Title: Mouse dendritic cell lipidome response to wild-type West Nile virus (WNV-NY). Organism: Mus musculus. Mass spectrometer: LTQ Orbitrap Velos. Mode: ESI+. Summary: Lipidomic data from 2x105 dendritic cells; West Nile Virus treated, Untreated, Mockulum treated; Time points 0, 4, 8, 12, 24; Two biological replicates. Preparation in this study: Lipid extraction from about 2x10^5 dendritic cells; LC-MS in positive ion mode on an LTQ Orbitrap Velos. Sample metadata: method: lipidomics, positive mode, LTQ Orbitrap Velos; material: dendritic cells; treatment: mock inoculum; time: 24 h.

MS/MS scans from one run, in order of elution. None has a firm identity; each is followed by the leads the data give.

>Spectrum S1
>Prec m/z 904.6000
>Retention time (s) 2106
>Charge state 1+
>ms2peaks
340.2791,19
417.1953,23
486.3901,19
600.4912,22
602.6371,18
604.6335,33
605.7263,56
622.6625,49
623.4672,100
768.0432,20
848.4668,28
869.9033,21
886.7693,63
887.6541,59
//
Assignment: Ion formula probably C47H87NO13P+.

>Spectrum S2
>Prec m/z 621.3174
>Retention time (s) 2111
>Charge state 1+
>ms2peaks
241.1898,7
271.1859,14
279.1066,5
335.1189,16
433.1569,18
453.1012,5
509.1696,43
565.2544,100 "C29H43O7P2+ loss of C4H8"
//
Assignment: C33H51O7P2+; most likely C33H50O7P2 as [M+H]+. No structure assigned. Likely class: Benzene and substituted derivatives. This scan alone may not settle the call. (p = 0.89).
Candidates for C33H50O7P2 [M+H]+, with the chance of each: 29% CC(C)(C)c1ccc(OP2OCC3(CO2)COP(=O)(Oc2ccc(C(C)(C)C)cc2C(C)(C)C)OC3)c(C(C)(C)C)c1; 3% CC(C)(C)c1ccc(OP2(=O)OCC3(CO2)COP(=O)(c2ccc(C(C)(C)C)cc2C(C)(C)C)OC3)c(C(C)(C)C)c1 (in silico); 68% none of these

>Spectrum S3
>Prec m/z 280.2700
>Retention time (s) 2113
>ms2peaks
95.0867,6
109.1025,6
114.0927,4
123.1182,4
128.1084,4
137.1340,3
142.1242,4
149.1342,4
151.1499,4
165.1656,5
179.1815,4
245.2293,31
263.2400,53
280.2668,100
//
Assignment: Not annotated.

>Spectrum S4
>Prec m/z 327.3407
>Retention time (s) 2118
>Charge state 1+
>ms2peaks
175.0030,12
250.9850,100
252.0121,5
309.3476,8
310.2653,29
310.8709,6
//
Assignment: Ion formula probably C20H43N2O+. This scan alone may not settle the call. Some main peaks are unassigned, so the spectrum may be mixed.

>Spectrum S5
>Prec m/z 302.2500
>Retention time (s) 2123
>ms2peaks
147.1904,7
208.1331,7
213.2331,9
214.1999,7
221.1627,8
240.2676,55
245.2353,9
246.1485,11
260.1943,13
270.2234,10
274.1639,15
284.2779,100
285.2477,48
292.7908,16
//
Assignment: Ion formula probably C20H32NO+. Some main peaks are unassigned, so the spectrum may be mixed.

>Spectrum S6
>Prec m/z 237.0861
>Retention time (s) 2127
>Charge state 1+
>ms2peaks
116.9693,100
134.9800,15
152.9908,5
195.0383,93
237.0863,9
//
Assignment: Likely calcium adduct ion: CaC8H21O3S+. (p = 0.93)

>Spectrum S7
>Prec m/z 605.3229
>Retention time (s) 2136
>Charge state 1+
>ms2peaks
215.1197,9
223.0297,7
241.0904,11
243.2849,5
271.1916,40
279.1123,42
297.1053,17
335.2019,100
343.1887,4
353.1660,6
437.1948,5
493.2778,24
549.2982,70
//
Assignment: Composition C33H51O6P2+; not identified further. This scan alone may not settle the call.

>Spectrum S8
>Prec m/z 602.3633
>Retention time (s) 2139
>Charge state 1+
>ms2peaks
165.9706,31
219.2036,8
241.1375,4 "C15H17N2O+"
321.1935,39
384.1378,100
385.2040,6
546.4988,4
574.3888,8
584.2153,8
585.4319,9
593.5056,8
//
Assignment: Likely Cn1c(=O)n(Cc2cc(C(C)(C)C)c(O)c(C(C)(C)C)c2)c(=O)n(Cc2cc(C(C)(C)C)c(O)c(C(C)(C)C)c2)c1=O (C34H49N3O5, [M+Na]+). Likely class: Benzene and substituted derivatives. This scan alone may not settle the call. (p = 0.73).
Candidates for C34H49N3O5 [M+Na]+, with the chance of each: 73% Cn1c(=O)n(Cc2cc(C(C)(C)C)c(O)c(C(C)(C)C)c2)c(=O)n(Cc2cc(C(C)(C)C)c(O)c(C(C)(C)C)c2)c1=O; 27% none of these

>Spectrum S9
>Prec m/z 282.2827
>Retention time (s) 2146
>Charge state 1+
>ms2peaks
95.0866,9 "C7H11+ loss of C11H25NO"
97.1023,14 "C7H13+ loss of C11H23NO"
100.0768,7 "C5H10NO+ loss of C13H26"
109.1024,7 "C8H13+ loss of C10H23NO"
111.1181,10 "C8H15+ loss of C10H21NO"
114.0926,11 "C6H12NO+ loss of C12H24"
121.1025,7 "C9H13+ loss of C9H23NO"
128.1084,9 "C7H14NO+ loss of C11H22"
135.1183,10 "C10H15+ loss of C8H21NO"
149.1340,9 "C11H17+ loss of C7H19NO"
163.1499,6
247.2447,30 "C18H31+ loss of H2O + NH3"
265.2556,28 "C18H33O+ loss of NH3"
282.2823,100 "precursor"
//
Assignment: A weak lead: FA 18:1 amide, C18H35NO, [M+H]+. (p = 0.53)

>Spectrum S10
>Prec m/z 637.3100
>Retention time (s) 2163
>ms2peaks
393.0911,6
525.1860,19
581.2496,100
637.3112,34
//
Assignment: Formula candidates: C29H49O15+ (score 0.23, explains 94%). Mass differences fit C4H8 to 581.2496.

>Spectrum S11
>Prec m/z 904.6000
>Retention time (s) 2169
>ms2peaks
312.2989,14
603.4901,35 "C34H67O8+"
605.5758,100 "C43H73O+"
621.1819,19
622.5475,26 "C38H72NO5+"
623.7473,27
624.6368,21 "C40H82NO3+"
697.5112,22 "C36H74O10P+"
705.8868,15
821.3083,18
845.7878,14
869.6804,69
886.4672,21
887.5212,55
//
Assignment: Ion formula probably C47H87NO13P+. (p = 0.58)

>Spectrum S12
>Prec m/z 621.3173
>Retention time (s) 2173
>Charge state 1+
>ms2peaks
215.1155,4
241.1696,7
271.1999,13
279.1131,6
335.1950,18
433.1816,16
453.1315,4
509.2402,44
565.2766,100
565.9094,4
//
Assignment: Composition C33H51O7P2+; not identified further. This scan alone may not settle the call. Some main peaks are unassigned, so the spectrum may be mixed.

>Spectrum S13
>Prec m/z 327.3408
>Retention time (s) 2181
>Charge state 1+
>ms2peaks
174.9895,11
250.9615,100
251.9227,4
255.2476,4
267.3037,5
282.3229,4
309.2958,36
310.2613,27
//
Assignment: Ion formula probably C20H43N2O+. This scan alone may not settle the call. Some main peaks are unassigned, so the spectrum may be mixed.

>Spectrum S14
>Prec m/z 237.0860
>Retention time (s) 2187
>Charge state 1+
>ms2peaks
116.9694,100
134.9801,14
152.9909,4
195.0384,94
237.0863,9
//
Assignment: Likely calcium adduct ion: CaC8H21O3S+. (p = 0.93)

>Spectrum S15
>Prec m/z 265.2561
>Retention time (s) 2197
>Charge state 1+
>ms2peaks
95.0867,11 "C7H11+ loss of C11H22O"
97.0660,4 "C6H9O+ loss of C12H24"
97.1024,14 "C7H13+ loss of C11H20O"
109.1025,9 "C8H13+ loss of C10H20O"
111.0818,5 "C7H11O+ loss of C11H22"
111.1182,8 "C8H15+ loss of C10H18O"
121.1026,6 "C9H13+ loss of C9H20O"
123.1183,5 "C9H15+ loss of C9H18O"
135.1184,8 "C10H15+ loss of C8H18O"
149.1342,7 "C11H17+ loss of C7H16O"
151.1500,3 "C11H19+ loss of C7H14O"
163.1500,4 "C12H19+ loss of C6H14O"
247.2449,18 "C18H31+ loss of H2O"
265.2558,100 "precursor"
//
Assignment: Composition C18H33O+; not identified further. Likely class: Fatty Acyls. (p = 1.00)

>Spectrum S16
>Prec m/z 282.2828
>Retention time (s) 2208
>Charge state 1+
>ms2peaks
95.0867,9 "C7H11+ loss of C11H25NO"
97.1024,15 "C7H13+ loss of C11H23NO"
100.0770,7 "C5H10NO+ loss of C13H26"
109.1025,7 "C8H13+ loss of C10H23NO"
111.1182,12 "C8H15+ loss of C10H21NO"
114.0927,12 "C6H12NO+ loss of C12H24"
121.1026,7 "C9H13+ loss of C9H23NO"
128.1084,9 "C7H14NO+ loss of C11H22"
135.1184,10 "C10H15+ loss of C8H21NO"
142.1242,6 "C8H16NO+ loss of C10H20"
149.1342,8 "C11H17+ loss of C7H19NO"
247.2449,32 "C18H31+ loss of H2O + NH3"
265.2558,29 "C18H33O+ loss of NH3"
282.2826,100 "precursor"
//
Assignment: A weak lead: FA 18:1 amide, C18H35NO, [M+H]+. (p = 0.53)

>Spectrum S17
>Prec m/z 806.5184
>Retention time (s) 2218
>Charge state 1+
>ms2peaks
241.1126,8
370.1558,51 "C21H21N3NaO2+"
371.1683,9 "C25H23O3+"
507.5093,4
535.5272,31
547.6033,5
549.5024,7
563.5107,4
588.3240,100
589.3882,20
//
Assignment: C48H69N3NaO6+; most likely C48H69N3O6 as [M+Na]+. No structure assigned. Likely class: Benzene and substituted derivatives. This scan alone may not settle the call. (p = 0.75).
Candidates for C48H69N3O6 [M+Na]+, with the chance of each: 30% Irganox 3114, CC(C)(C)c1cc(Cn2c(=O)n(Cc3cc(C(C)(C)C)c(O)c(C(C)(C)C)c3)c(=O)n(Cc3cc(C(C)(C)C)c(O)c(C(C)(C)C)c3)c2=O)cc(C(C)(C)C)c1O; 70% none of these

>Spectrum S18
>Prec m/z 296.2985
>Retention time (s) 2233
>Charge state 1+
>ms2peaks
95.0867,27 "C7H11+"
97.1024,46 "C7H13+ loss of C12H25NO"
100.0769,22 "C5H10NO+ loss of C14H28"
109.1025,24 "C8H13+ loss of C11H25NO"
111.0818,17 "C7H11O+ loss of C12H27N"
111.1182,28 "C8H15+ loss of C11H23NO"
114.0927,32 "C6H12NO+ loss of C13H26"
121.1027,23 "C9H13+ loss of C10H25NO"
128.1085,24 "C7H14NO+ loss of C12H24"
135.1184,31 "C10H15+ loss of C9H23NO"
149.1343,24 "C11H17+ loss of C8H21NO"
261.2609,33 "C19H33+ loss of H2O + NH3"
279.2716,22 "C19H35O+ loss of NH3"
296.2983,100 "precursor"
//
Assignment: C19H38NO+; most likely C19H37NO as [M+H]+. No structure assigned. Likely class: Fatty Acyls. (p = 0.88)

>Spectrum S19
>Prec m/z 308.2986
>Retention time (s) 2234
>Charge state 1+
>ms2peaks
95.0867,12 "C7H11+"
97.1023,7 "C7H13+"
109.1025,11 "C8H13+ loss of C12H25NO"
114.0927,6 "C6H12NO+ loss of C14H26"
121.1026,6 "C9H13+ loss of C11H25NO"
123.1182,8 "C9H15+ loss of C11H23NO"
128.1084,6 "C7H14NO+ loss of C13H24"
135.1185,6 "C10H15+ loss of C10H23NO"
137.1340,6 "C10H17+ loss of C10H21NO"
142.1240,5 "C8H16NO+ loss of C12H22"
149.1341,5 "C11H17+ loss of C9H21NO"
273.2609,36 "C20H33+ loss of H2O + NH3"
291.2717,58 "C20H35O+ loss of NH3"
308.2982,100 "precursor"
//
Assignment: Likely the lipid FA 20:2 amide (C20H37NO, [M+H]+). (p = 0.88)

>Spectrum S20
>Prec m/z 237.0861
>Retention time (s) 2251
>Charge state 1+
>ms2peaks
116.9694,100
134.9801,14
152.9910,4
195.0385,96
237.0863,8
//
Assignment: Likely calcium adduct ion: CaC8H21O3S+. (p = 0.93)

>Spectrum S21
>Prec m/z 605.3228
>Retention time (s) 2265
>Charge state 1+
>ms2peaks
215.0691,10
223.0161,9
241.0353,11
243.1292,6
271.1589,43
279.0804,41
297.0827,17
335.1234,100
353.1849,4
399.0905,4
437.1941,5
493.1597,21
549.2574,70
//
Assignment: Composition C33H51O6P2+; not identified further. This scan alone may not settle the call.

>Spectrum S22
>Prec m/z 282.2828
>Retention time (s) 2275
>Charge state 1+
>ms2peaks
95.0866,9 "C7H11+ loss of C11H25NO"
97.1023,15 "C7H13+ loss of C11H23NO"
100.0769,7 "C5H10NO+ loss of C13H26"
109.1025,7 "C8H13+ loss of C10H23NO"
111.1182,11 "C8H15+ loss of C10H21NO"
114.0927,11 "C6H12NO+ loss of C12H24"
121.1026,7 "C9H13+ loss of C9H23NO"
128.1084,9 "C7H14NO+ loss of C11H22"
135.1183,10 "C10H15+ loss of C8H21NO"
149.1342,9 "C11H17+ loss of C7H19NO"
163.1500,6
247.2448,32 "C18H31+ loss of H2O + NH3"
265.2557,29 "C18H33O+ loss of NH3"
282.2825,100 "precursor"
//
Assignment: A weak lead: FA 18:1 amide, C18H35NO, [M+H]+. (p = 0.50)

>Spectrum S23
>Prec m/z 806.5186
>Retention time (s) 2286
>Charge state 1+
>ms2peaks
241.0696,7
370.1575,42 "C21H21N3NaO2+"
371.1843,5 "C29H23+"
521.6225,5
535.5259,25
547.5983,5
549.5385,10
588.3739,100
589.3771,22
//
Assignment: C48H69N3NaO6+; most likely C48H69N3O6 as [M+Na]+. No structure assigned. Likely class: Benzene and substituted derivatives. This scan alone may not settle the call. (p = 0.75).
Candidates for C48H69N3O6 [M+Na]+, with the chance of each: 30% Irganox 3114, CC(C)(C)c1cc(Cn2c(=O)n(Cc3cc(C(C)(C)C)c(O)c(C(C)(C)C)c3)c(=O)n(Cc3cc(C(C)(C)C)c(O)c(C(C)(C)C)c3)c2=O)cc(C(C)(C)C)c1O; 70% none of these

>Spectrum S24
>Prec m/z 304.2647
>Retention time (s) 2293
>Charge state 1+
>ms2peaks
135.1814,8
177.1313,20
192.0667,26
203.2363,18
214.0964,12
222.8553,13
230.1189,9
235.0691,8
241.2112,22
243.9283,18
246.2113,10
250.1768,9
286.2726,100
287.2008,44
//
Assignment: Composition C18H35NNaO+; not identified further. Another ion of the same compound would help confirm this. Some main peaks are unassigned, so the spectrum may be mixed.

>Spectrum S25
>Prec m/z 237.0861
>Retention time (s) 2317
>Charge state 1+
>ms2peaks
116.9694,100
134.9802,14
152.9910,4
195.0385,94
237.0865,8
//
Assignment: Likely calcium adduct ion: CaC8H21O3S+. (p = 0.93)

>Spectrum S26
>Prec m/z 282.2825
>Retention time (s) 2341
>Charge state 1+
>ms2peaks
95.0867,9 "C7H11+ loss of C11H25NO"
97.1024,14 "C7H13+ loss of C11H23NO"
100.0769,7 "C5H10NO+ loss of C13H26"
109.1025,7 "C8H13+ loss of C10H23NO"
111.1182,10 "C8H15+ loss of C10H21NO"
114.0927,11 "C6H12NO+ loss of C12H24"
121.1026,6 "C9H13+ loss of C9H23NO"
128.1084,9 "C7H14NO+ loss of C11H22"
135.1184,11 "C10H15+ loss of C8H21NO"
142.1242,7 "C8H16NO+ loss of C10H20"
149.1342,8 "C11H17+ loss of C7H19NO"
247.2448,30 "C18H31+ loss of H2O + NH3"
265.2559,27 "C18H33O+ loss of NH3"
282.2826,100 "precursor"
//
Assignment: A weak lead: FA 18:1 amide, C18H35NO, [M+H]+. (p = 0.50)

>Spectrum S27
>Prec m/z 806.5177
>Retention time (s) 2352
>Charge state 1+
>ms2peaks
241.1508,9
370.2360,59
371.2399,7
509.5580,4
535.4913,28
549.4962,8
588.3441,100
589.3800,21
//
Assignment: Ion formula probably C48H69N3NaO6+. This scan alone may not settle the call.

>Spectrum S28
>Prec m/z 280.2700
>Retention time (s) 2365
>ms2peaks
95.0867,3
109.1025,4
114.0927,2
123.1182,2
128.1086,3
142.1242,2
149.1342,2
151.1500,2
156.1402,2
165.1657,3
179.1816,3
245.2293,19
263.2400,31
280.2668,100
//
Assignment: Not annotated.

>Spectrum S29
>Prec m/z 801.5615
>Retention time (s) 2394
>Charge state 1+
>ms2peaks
219.1768,100 "C15H23O+"
311.2974,17 "C20H39O2+"
312.3012,16
//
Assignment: Ion formula probably C48H73N4O6+. Another ion of the same compound would help confirm this. (p = 0.69)
